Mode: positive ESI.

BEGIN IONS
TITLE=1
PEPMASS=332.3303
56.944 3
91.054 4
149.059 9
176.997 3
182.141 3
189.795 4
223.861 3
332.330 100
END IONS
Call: Ion formula probably C23H42N+. A better scan would help confirm this.

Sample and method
Source: Homo sapiens
Acquired on: Thermo Q Exactive Orbitrap
Preparation in this study: Monophasic extraction of cell plates with butanol-methanol 1:1; reversed-phase Acquity CSH C18 (100 x 2.1 mm, 1.7 um) on Q Exactive Orbitrap, positive mode.
Extract: butanol-methanol 1:1
Strain: CWR22res
Material: prostate cancer cells
Genotype: THEM6 overexpression
Sample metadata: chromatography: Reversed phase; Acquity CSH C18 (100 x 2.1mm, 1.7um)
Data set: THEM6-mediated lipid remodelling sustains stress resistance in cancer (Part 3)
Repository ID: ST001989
